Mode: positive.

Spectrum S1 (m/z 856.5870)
strong (>30%): 184.0759
medium (5-30%): 185.0782 576.2405 673.5179 751.5143 797.4885 799.5223 [C45H77NaO8P+] 808.5825 854.5514 854.6979
Best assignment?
Tentative composition C48H84NNaO8P+. Class: Glycerophospholipids. Another ion of the same compound would help confirm this. Confidence 0.79. RT 500 s.

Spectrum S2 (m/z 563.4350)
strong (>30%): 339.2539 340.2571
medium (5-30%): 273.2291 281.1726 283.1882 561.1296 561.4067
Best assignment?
Tentative composition C32H60NaO6+. This scan alone may not settle the call. Confidence 0.59. RT 518 s.

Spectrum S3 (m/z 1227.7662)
strong (>30%): 204.0883 [C8H14NO5+] 520.5105 521.5112 538.5180
medium (5-30%): 366.1416 [C14H24NO10+] 539.5360 808.5820 [C42H82NO13+] 1006.6649 [C52H96NO17+] 1007.6550 1025.6692
What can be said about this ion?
Ion formula C60H111N2O23+; adduct and structure open. Class: Sphingolipids. This scan alone may not settle the call. Confidence 0.93. RT 537 s.

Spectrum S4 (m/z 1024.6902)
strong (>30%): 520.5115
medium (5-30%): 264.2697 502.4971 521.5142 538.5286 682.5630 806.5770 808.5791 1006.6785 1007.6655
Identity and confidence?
Ion formula C52H98NO18+; adduct and structure open. This scan alone may not settle the call. Much of the strong signal is not assigned to this ion. RT 553 s.

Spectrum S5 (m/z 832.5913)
strong (>30%): 184.0752 832.5801 [C46H84NNaO8P+ (precursor)]
medium (5-30%): 146.9833 649.5159 650.5192 651.5240 773.5083 [C43H75NaO8P+] 774.5107 775.5233 [C43H77NaO8P+] 776.5918
What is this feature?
Tentative composition C46H84NNaO8P+. Confidence 0.61. RT 562 s.

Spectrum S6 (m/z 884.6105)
strong (>30%): 341.3066 [C21H41O3+] 627.5338 [C39H72NaO4+] 884.6049 [C46H87NNaO13+ (precursor)]
medium (5-30%): 184.0761 283.0222 305.9816 628.5451 [C37H74NO6+] 629.5494 832.5746 881.5445
What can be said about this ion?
Likely the lipid Hex2Cer 34:1;O2 (C46H87NO13, [M+Na]+). Another ion of the same compound would help confirm this. Confidence 0.79. RT 568 s.

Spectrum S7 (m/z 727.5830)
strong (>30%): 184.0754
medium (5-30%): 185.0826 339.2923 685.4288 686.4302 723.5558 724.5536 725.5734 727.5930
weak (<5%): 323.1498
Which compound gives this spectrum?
Tentatively the lipid SM 36:3;O2 (C41H79N2O6P, [M+H]+). This scan alone may not settle the call. Confidence 0.61. RT 592 s.

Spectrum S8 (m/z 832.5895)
strong (>30%): 184.0757 832.5773 [C48H83NO8P+ (precursor)]
medium (5-30%): 146.9841 [C4H4O4P+] 649.5162 650.5213 651.5338 652.5352 773.5108 [C45H74O8P+] 774.5070 [C44H73NO8P+] 775.5267 [C45H76O8P+]
Best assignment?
Tentatively the lipid PC 40:7 (C48H82NO8P, [M+H]+). Confidence 0.58. RT 594 s.

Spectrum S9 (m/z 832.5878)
strong (>30%): 184.0771 832.5860 [C48H83NO8P+ (precursor)]
medium (5-30%): 171.1197 649.5141 651.5344 773.5160 [C45H74O8P+] 774.5056 [C44H73NO8P+] 775.5288 [C45H76O8P+] 776.5431 776.5867 [C46H83NO6P+]
Which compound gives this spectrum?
Tentatively the lipid PC 40:7 (C48H82NO8P, [M+H]+). Confidence 0.56. RT 626 s.

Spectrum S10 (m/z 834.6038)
strong (>30%): 184.0764
medium (5-30%): 146.9831 [C4H4O4P+] 649.5252 651.5406 652.5391 773.5134 775.5232 [C45H76O8P+] 776.5360 832.5844 834.5913
Which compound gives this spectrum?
Likely the lipid PC 40:6 (C48H84NO8P, [M+H]+). Confidence 0.89. RT 628 s.

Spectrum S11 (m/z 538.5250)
strong (>30%): 264.2703 [C18H34N+]
medium (5-30%): 252.2712 [C17H34N+] 256.2601 265.2726 282.2777 [C18H36NO+] 283.2861 299.3075
weak (<5%): 179.1102 266.2797 497.2754
Identity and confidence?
Likely the lipid Cer 34:1;O2 (C34H67NO3, [M+H]+). Confidence 0.75. RT 648 s.

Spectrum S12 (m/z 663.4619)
strong (>30%): 495.2662 [C30H40O4P+] 496.2693 551.3286 [C34H48O4P+] 607.3910 [C38H56O4P+]
medium (5-30%): 439.2043 [C26H32O4P+] 440.2080 497.2730 552.3305 553.3328 608.3944
Best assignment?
[M+H]+ of C42H63O4P, probably Tris(2,4-di-tert-butylphenyl)phosphate, CC(C)(C)c1ccc(OP(=O)(Oc2ccc(C(C)(C)C)cc2C(C)(C)C)Oc2ccc(C(C)(C)C)cc2C(C)(C)C)c(C(C)(C)C)c1. Class: Organic phosphoric acids and derivatives. Confidence 0.84. RT 675 s.
Possible structures for C42H63O4P [M+H]+ (probability): 0.84 Tris(2,4-di-tert-butylphenyl)phosphate, CC(C)(C)c1ccc(OP(=O)(Oc2ccc(C(C)(C)C)cc2C(C)(C)C)Oc2ccc(C(C)(C)C)cc2C(C)(C)C)c(C(C)(C)C)c1; 0.16 none of these

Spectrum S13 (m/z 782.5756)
strong (>30%): 124.0892 146.9848 [C4H4O4P+] 184.0748 599.4960 723.4941 [C39H73NaO8P+] 724.4986
medium (5-30%): 86.0989 577.5208 600.5078 663.4561
Which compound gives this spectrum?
C42H82NNaO8P+; most likely C42H82NO8P as [M+Na]+. No structure assigned. This scan alone may not settle the call. Confidence 0.79. RT 680 s.

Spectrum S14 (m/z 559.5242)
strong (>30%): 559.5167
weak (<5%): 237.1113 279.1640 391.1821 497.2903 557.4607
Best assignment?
Ion formula C34H68N2NaO2+; adduct and structure open. Another ion of the same compound would help confirm this. RT 684 s.

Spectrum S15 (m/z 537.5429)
strong (>30%): 282.2820 [C18H36NO+]
medium (5-30%): 281.2980 [C18H37N2+] 283.2830 299.3096
weak (<5%): 179.0703 235.1312 237.1145 282.2443 300.3100 363.1753
Best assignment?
[M+H]+ of C34H68N2O2; a weak lead is N-[2-(hexadecanoylamino)ethyl]hexadecanamide, CCCCCCCCCCCCCCCC(=O)NCCNC(=O)CCCCCCCCCCCCCCC or something close to it. Class: Fatty Acyls. Confidence 0.67. RT 686 s.
Possible structures for C34H68N2O2 [M+H]+ (probability): 0.67 N-[2-(hexadecanoylamino)ethyl]hexadecanamide, CCCCCCCCCCCCCCCC(=O)NCCNC(=O)CCCCCCCCCCCCCCC; 0.33 none of these

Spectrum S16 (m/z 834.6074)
strong (>30%): 146.9829 [C4H4O4P+] 184.0756 226.9539 362.9288 430.9140 651.5288 776.5930 [C46H83NO6P+] 777.5917 832.5775 834.5964 [C48H85NO8P+ (precursor)]
Best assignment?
Tentative composition C48H85NO8P+. This scan alone may not settle the call. Confidence 0.63. RT 728 s.

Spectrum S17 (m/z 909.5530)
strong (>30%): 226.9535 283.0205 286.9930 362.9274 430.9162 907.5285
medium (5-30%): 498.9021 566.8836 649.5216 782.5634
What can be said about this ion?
Ion formula C47H83NaO13P+; adduct and structure open. RT 728 s.

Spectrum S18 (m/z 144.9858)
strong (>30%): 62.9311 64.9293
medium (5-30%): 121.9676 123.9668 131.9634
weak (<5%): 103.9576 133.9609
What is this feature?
Likely inorganic or metal-containing ion. Confidence 0.80. RT 729 s.

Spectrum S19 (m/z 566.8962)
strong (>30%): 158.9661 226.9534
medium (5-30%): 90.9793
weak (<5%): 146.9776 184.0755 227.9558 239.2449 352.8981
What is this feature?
Likely inorganic or metal-containing ion. Confidence 0.80. RT 730 s.

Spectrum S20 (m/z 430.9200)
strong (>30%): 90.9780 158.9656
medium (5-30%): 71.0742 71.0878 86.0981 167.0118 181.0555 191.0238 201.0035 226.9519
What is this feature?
Reads as salt cluster ion (C6H6O12Na7+). Confidence 0.84. RT 730 s.

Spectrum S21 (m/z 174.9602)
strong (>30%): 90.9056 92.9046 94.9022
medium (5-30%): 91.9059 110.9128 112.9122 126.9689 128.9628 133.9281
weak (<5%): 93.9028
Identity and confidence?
Likely inorganic or metal-containing ion. Confidence 0.80. RT 732 s.

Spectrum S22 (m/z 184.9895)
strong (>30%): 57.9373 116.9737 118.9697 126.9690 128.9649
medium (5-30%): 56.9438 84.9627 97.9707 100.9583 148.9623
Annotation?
Likely inorganic or metal-containing ion. Confidence 0.80. RT 733 s.

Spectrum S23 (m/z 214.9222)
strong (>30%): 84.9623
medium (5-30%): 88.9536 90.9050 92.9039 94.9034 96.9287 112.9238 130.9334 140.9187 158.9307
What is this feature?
Likely inorganic or metal-containing ion. Confidence 0.80. RT 735 s.

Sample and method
Organism: Homo sapiens
Acquired on: maXis
Material: blood serum
Clinical group: inflammatory bowel disease
Study: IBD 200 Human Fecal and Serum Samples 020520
Tags: human, fecal, IBD
Repository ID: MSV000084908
